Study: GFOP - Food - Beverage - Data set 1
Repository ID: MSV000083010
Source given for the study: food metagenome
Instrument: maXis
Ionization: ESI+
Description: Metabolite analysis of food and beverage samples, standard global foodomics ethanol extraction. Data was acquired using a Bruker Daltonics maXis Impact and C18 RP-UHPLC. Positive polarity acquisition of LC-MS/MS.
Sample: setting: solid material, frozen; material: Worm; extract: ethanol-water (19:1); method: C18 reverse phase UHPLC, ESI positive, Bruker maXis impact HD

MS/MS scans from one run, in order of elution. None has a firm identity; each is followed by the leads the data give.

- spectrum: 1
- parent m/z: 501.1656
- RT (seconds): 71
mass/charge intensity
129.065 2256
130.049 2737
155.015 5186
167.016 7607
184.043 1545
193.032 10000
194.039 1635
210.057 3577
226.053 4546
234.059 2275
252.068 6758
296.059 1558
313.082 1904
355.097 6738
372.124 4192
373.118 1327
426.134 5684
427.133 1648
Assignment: Losses from the precursor: C2H5NO2 to 426.134, C5H7NO3 to 372.124. Ranked ion formulas (unconfirmed): C20H29N4O9S+ (score 0.08, explains 92%). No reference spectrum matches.

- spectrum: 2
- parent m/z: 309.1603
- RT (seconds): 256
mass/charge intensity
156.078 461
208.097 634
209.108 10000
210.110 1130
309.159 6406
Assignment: C19H21N2O2+; most likely C19H20N2O2 as [M+H]+. No structure assigned. (p = 0.79).
Chance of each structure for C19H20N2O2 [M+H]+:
  5-(2-methyl-3-pyridin-3-ylindol-1-yl)pentanoic acid, Cc1c(-c2cccnc2)c2ccccc2n1CCCCC(=O)O, p=35%
  Cc1cccc(-c2nc3ccccc3n2C(C(=O)O)C(C)C)c1, p=5%
  Cc1ccc(-c2nc3ccccc3n2C(C(=O)O)C(C)C)cc1, p=4%
  not listed, p=56%
Assigned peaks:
  209.108: C14H13N2+
  309.159: C19H21N2O2+ precursor

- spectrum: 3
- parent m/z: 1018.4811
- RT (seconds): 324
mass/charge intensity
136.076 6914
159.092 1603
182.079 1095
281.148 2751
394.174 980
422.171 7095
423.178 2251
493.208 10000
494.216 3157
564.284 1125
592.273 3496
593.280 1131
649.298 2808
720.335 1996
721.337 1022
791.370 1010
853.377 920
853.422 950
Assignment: Low-mass fragments fit 159.092 C10H11N2+, 136.076 C8H10NO+. Often a marker: 159.092 (tryptophan immonium), 136.076 (tyrosine immonium); isomers are possible. No formula scored well. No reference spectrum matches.

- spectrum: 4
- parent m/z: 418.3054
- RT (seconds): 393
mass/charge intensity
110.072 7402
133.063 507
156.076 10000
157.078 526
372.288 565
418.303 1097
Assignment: C24H40N3O3+; most likely C24H39N3O3 as [M+H]+. No structure assigned.

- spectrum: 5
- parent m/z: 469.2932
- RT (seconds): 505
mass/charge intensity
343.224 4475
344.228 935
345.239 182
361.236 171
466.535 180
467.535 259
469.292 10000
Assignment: Best ion formula, uncertain: C27H42NaO5+. (p = 0.66).
Chance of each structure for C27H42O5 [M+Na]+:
  CC(C)CCCC(C)C1CCC2C(=CC(=O)OC3(C)CCC(O)CC3=O)C(=O)CCC21C, p=10%
  trihydroxy-24-oxocalciol, C=C1C(=CC=C2CCCC3(C)C2CCC3C(C)CC(O)C(=O)C(C)(C)O)CC(O)CC1O, p=4%
  not listed, p=86%
Assigned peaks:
  343.224: C20H32NaO3+
  469.292: C27H42NaO5+ precursor

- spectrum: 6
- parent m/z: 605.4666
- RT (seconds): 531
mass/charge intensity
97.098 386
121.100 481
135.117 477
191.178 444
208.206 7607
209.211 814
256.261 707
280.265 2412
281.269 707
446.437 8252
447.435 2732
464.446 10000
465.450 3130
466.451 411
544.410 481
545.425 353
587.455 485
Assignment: Tentatively the lipid PE-Cer 30:1;O2 (C32H65N2O6P, [M+H]+). (p = 0.63).
Assigned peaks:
  121.100: C9H13+
  135.117: C10H15+
  208.206: C14H26N+
  446.437: C30H56NO+
  464.446: C30H58NO2+
  587.455: C32H64N2O5P+

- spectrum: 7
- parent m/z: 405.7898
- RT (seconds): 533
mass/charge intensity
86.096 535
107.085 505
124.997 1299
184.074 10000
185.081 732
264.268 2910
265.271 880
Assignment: Low-mass fragments fit 107.085 C8H11+, 86.096 C5H12N+. No formula scored well. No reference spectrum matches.

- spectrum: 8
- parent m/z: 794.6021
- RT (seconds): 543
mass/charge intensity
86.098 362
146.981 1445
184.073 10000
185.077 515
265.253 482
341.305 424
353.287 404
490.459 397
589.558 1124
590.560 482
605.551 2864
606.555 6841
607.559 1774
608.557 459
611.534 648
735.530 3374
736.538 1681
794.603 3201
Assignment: Losses from the precursor: C3H9N to 735.530. No formula scored well. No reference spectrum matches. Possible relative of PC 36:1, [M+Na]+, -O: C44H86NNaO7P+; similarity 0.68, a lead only.

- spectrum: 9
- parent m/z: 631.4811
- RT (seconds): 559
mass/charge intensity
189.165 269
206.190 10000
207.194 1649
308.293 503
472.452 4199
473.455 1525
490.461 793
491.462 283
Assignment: Probably PE-Cer 32:2;O2, C34H67N2O6P, as [M+H]+. (p = 0.82).
Assigned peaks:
  206.190: C14H24N+
  472.452: C32H58NO+
  490.461: C32H60NO2+

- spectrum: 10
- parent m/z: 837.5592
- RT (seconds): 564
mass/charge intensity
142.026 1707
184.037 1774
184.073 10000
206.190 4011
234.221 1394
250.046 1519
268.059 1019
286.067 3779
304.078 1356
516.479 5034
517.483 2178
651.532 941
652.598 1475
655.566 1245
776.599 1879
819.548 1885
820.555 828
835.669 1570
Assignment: Losses from the precursor: H2O to 819.548. No formula scored well. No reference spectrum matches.

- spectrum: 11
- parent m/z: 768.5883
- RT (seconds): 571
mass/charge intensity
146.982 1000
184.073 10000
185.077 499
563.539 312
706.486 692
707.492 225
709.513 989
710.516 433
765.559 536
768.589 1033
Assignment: Probably PC O-36:4, C44H82NO7P, as [M+H]+. This scan alone may not settle the call. (p = 0.81).
Assigned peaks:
  184.073: C5H15NO4P+
  768.589: C44H83NO7P+ precursor

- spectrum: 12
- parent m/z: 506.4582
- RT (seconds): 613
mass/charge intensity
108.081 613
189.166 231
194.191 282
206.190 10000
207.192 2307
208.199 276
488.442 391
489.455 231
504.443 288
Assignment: Tentatively the lipid Cer 32:3;O2 (C32H59NO3, [M+H]+). (p = 0.59).
Assigned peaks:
  108.081: C7H10N+
  206.190: C14H24N+

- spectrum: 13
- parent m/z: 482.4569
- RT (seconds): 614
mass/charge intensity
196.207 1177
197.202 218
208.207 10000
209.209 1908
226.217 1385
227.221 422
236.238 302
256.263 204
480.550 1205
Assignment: Probably Cer 30:1;O2, C30H59NO3, as [M+H]+. (p = 0.71).
Assigned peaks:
  196.207: C13H26N+
  208.207: C14H26N+
  226.217: C14H28NO+

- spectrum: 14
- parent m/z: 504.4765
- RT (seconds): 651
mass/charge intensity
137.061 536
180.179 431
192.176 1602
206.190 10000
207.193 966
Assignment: Ranked ion formulas (unconfirmed): C33H62NO2+ (score 0.39, explains 65%). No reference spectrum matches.

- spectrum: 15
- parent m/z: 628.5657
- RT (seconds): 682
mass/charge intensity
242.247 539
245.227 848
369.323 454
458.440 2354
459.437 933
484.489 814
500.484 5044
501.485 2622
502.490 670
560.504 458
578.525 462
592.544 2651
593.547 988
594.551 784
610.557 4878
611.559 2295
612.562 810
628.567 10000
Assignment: Losses from the precursor: H2O to 610.557, 2 H2O to 592.544. Ranked ion formulas (unconfirmed): C41H74NO3+ (score 0.93, explains 45%). If right, neutral C41H73NO3, [M+H]+. If C41H74NO3+: fragment formulas: 610.557 C41H72NO2+, 592.544 C41H70NO+, 560.504 C36H66NO3+, 500.484 C34H62NO+, 484.489 C34H62N+, 245.227 C18H29+. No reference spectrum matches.

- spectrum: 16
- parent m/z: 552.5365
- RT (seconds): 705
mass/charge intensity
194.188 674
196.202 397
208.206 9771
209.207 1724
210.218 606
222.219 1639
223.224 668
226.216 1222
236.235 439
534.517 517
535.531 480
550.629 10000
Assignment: Best ion formula, uncertain: C35H70NO3+. This scan alone may not settle the call.

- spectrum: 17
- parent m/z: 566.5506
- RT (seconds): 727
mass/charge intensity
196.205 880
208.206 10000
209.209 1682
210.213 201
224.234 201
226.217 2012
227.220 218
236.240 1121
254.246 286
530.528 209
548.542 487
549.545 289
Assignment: C36H72NO3+; most likely C36H71NO3 as [M+H]+. No structure assigned. Likely class: Sphingolipids. This scan alone may not settle the call. (p = 0.92).
Assigned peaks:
  208.206: C14H26N+
  226.217: C14H28NO+
  548.542: C36H70NO2+

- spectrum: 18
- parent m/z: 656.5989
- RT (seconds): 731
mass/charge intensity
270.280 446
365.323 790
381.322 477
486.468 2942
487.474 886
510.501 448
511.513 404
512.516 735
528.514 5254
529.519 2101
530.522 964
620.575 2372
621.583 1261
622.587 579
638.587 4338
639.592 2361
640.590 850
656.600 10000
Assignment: Tentatively the lipid Cer 43:5;O2 (C43H77NO3, [M+H]+). This scan alone may not settle the call. (p = 0.58).
Assigned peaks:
  270.280: C17H36NO+
  486.468: C33H60NO+
  528.514: C36H66NO+
  620.575: C43H74NO+
  621.583: C43H75NO+•
  638.587: C43H76NO2+
  656.600: C43H78NO3+ precursor
